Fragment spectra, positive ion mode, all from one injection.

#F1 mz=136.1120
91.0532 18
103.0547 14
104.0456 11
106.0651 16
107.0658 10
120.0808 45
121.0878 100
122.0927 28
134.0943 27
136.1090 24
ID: Tentative composition C9H14N+. This scan alone may not settle the call. (p = 0.84). RT = 486 s.
Peaks: 120.0808 C8H10N+ (CH4 lost); 106.0651 C7H8N+ (C2H6 lost); 91.0532 C7H7+ (C2H7N lost)

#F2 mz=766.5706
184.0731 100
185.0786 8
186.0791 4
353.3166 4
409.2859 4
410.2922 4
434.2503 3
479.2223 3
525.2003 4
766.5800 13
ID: Tentative composition C44H81NO7P+. Class: Glycerophospholipids. (p = 0.86). RT = 458 s.
Peaks: 766.5800 precursor; 184.0731 C5H15NO4P+

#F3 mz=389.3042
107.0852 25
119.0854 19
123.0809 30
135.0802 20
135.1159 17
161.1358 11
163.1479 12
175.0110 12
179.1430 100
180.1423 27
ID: Tentative composition C25H41O3+. (p = 0.79). RT = 498 s.
Peaks: 179.1430 C12H19O+; 163.1479 C12H19+; 135.1159 C10H15+; 135.0802 C9H11O+; 123.0809 C8H11O+; 119.0854 C9H11+; 107.0852 C8H11+

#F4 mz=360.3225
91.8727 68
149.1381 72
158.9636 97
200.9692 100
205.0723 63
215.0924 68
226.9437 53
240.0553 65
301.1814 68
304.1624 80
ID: Tentative composition C22H43NNaO+. This ion alone may not settle the call. Some main peaks are unassigned, so the spectrum may be mixed. RT = 553 s

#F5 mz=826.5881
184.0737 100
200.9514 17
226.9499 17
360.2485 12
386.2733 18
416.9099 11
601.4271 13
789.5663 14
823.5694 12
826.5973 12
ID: Tentative composition C46H85NO9P+. RT = 531 s

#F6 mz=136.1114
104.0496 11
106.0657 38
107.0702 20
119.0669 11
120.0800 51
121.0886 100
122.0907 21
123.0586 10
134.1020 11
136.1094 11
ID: Tentative composition C9H14N+. This scan alone may not settle the call. (p = 0.79). RT = 518 s.
Peaks: 120.0800 C8H10N+ (CH4 lost); 106.0657 C7H8N+ (C2H6 lost)

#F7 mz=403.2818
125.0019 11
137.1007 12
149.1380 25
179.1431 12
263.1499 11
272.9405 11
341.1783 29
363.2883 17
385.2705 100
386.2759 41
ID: Tentative composition C23H40NaO4+. (p = 0.66). RT = 482 s.
Peaks: 385.2705 C23H38NaO3+ (H2O lost); 179.1431 C12H19O+

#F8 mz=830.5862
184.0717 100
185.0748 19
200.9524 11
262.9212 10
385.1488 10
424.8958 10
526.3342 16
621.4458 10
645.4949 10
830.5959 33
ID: Tentative composition C45H85NO10P+. RT = 492 s.
Peaks: 830.5959 precursor; 621.4458 C33H66O8P+; 184.0717 C5H15NO4P+

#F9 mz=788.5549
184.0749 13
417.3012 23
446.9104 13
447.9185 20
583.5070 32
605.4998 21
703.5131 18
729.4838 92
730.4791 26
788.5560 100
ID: A weak lead: PC O-36:5, C44H80NO7P, [M+Na]+. This ion alone may not settle the call. (p = 0.53). RT = 544 s.
Peaks: 788.5560 precursor; 730.4791 C40H70NNaO7P+ (C4H10 lost); 729.4838 C41H71NaO7P+ (C3H9N lost)

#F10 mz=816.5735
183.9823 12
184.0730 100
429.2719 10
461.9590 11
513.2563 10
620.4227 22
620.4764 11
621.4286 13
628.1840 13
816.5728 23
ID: Tentative composition C44H83NO10P+. (p = 0.65). RT = 465 s.
Peaks: 816.5728 precursor; 620.4227 C32H63NO8P+; 184.0730 C5H15NO4P+

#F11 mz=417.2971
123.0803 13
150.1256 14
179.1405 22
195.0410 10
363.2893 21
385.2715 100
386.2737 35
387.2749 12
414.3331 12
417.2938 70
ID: C24H42NaO4+; most likely C24H42O4 as [M+Na]+. No structure assigned. This scan alone may not settle the call. (p = 0.77). RT = 541 s.
Peaks: 417.2938 precursor; 385.2715 C23H38NaO3+ (CH4O lost); 179.1405 C10H20NaO+; 123.0803 C8H11O+

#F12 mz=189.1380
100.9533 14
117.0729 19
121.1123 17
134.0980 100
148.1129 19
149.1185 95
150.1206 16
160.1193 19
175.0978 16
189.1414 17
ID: Tentative composition C12H17N2+. This scan alone may not settle the call. (p = 0.89). RT = 532 s.
Peaks: 148.1129 C10H14N+ (C2H3N lost); 134.0980 C9H12N+ (C3H5N lost)

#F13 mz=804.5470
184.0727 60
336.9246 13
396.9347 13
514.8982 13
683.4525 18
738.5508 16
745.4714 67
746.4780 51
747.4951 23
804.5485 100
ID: Tentative composition C44H80NNaO8P+. This ion alone may not settle the call. RT = 547 s

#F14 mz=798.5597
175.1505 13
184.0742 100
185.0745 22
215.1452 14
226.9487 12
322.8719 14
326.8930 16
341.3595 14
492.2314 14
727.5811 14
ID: Tentative composition C44H81NO9P+. (p = 0.57). RT = 523 s.
Peaks: 492.2314 C22H39NO9P+; 215.1452 C15H19O+

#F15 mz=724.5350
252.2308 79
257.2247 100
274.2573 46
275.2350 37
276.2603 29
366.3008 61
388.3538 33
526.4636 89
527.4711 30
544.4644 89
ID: Tentative composition C41H74NO9+. (p = 0.58). RT = 547 s.
Peaks: 527.4711 C32H63O5+; 526.4636 C35H60NO2+; 366.3008 C22H40NO3+; 275.2350 C19H31O+; 257.2247 C19H29+; 252.2308 C16H30NO+
Ranked candidates for C41H73NO9 [M+H]+: CCCCCCCCCCCCCCC(O)C(O)C(COC1OC(CO)C(O)C(O)C1O)NC(=O)CCCCCCCCCCc1ccccc1 (0.37); CCCCCCCCCCCCCCCCCCCCCCCC(=O)NC(COC1OC(CO)C(O)C(O)C1O)C(O)C(O)Cc1ccccc1 (0.04); something else (0.59)

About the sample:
Source: Acropora yongei
Mass spectrometer: maXis
Preparation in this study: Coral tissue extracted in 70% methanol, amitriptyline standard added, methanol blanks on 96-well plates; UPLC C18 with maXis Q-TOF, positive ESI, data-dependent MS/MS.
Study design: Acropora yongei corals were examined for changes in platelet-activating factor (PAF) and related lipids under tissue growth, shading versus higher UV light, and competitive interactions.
Method: C18 UPLC, positive ESI, maXis Q-TOF
Material: coral tissue extract
Extract: 70% methanol
Project: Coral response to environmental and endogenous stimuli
